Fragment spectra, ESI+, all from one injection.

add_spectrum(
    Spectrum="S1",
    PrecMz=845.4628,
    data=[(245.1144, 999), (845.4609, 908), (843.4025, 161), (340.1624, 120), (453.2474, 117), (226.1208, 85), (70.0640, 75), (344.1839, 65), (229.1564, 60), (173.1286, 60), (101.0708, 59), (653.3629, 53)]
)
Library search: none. Formula: undetermined. Low-mass fragments fit 101.0708 C4H9N2O+, 70.0640 C4H8N+. tR 7.7 min.

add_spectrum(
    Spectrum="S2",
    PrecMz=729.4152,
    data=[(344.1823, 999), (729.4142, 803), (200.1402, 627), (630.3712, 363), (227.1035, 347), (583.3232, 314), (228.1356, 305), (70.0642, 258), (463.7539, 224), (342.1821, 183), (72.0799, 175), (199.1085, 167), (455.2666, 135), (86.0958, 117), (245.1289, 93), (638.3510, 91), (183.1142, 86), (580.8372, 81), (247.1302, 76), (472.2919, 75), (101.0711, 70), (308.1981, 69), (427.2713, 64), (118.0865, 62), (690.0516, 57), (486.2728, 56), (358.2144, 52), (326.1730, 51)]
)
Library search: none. Formula: undetermined. Low-mass fragments fit 118.0865 C5H12NO2+, 101.0711 C4H9N2O+, 86.0958 C5H12N+, 72.0799 C4H10N+, 70.0642 C4H8N+. Often a marker: 70.0642 (proline immonium); isomers are possible. tR 7.8 min.

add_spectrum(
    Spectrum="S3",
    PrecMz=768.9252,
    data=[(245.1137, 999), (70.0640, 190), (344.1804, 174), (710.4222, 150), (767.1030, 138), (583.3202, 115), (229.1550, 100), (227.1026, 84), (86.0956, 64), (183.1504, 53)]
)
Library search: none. Formula: undetermined. Low-mass fragments fit 86.0956 C5H12N+, 70.0640 C4H8N+. Often a marker: 70.0640 (proline immonium); isomers are possible. tR 8.1 min.

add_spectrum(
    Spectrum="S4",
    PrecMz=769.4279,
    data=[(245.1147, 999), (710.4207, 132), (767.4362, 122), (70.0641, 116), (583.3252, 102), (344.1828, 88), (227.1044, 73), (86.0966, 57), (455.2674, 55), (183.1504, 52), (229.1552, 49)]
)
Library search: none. Formula: undetermined. Low-mass fragments fit 86.0966 C5H12N+, 70.0641 C4H8N+. tR 8.1 min.

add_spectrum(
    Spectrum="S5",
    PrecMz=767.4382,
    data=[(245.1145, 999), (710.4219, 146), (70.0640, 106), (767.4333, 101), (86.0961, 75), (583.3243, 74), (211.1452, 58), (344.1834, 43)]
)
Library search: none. Formula: undetermined. Low-mass fragments fit 86.0961 C5H12N+, 70.0640 C4H8N+. tR 8.2 min.

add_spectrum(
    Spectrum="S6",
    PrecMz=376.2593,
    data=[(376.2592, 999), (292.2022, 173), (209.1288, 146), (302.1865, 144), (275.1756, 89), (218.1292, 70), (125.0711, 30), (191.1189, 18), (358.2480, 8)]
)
Tentatively CC(C)(C)C(=O)Nc1cc(NC(=O)C(C)(C)C)cc(NC(=O)C(C)(C)C)c1 (C21H33N3O3, [M+H]+). tR 9.5 min.
Chance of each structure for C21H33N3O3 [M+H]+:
  CC(C)(C)C(=O)Nc1cc(NC(=O)C(C)(C)C)cc(NC(=O)C(C)(C)C)c1, p=69%
  not listed, p=31%
Peak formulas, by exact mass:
  376.2592: precursor
  358.2480: C21H32N3O2+ (loss of H2O)
  302.1865: C17H24N3O2+ (loss of C4H10O)
  292.2022: C16H26N3O2+ (loss of C5H8O)
  275.1756: C16H23N2O2+ (loss of C5H11NO)
  218.1292: C12H16N3O+ (loss of C9H18O2)
  209.1288: C11H17N2O2+ (loss of C10H17NO)
  191.1189: C11H15N2O+ (loss of C10H19NO2)
  125.0711: C6H9N2O+

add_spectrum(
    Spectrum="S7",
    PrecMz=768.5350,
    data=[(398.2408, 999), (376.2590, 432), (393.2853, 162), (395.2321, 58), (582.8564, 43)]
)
Best ion formula, uncertain: C42H70N7O6+. This ion alone may not settle the call. tR 9.6 min.

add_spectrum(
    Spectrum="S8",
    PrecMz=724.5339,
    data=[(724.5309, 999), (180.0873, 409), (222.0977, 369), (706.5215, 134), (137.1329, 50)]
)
Ion C41H74NO9+, likely [M+H]+ of C41H73NO9; structure open. tR 14.2 min.
Chance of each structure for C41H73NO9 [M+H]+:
  Bacteriohopanepentol ether, CC(CC(O)C(O)C(O)C(O)COC1C(N)C(O)C(O)C1(O)CO)C1CCC2(C)C1CCC1(C)C2CCC2C3(C)CCCC(C)(C)C3CCC21C, p=43%
  CC(CCC(O)C(O)C(O)COC1C(N)C(O)C(O)C1(O)CO)C1CCC2(C)C1CCC1(C)C2CCC2C3(CO)CCCC(C)(C)C3CCC21C (in silico), p=7%
  not listed, p=50%
Peak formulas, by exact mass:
  724.5309: precursor
  706.5215: C41H72NO8+ (loss of H2O)
  222.0977: C8H16NO6+
  180.0873: C6H14NO5+
  137.1329: C10H17+

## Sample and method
Species: Burkholderia dolosa
MS platform: impact II
Sample metadata: time: 48 h; medium: LB; extract: solid-phase extraction; strain: AU0158
Dataset: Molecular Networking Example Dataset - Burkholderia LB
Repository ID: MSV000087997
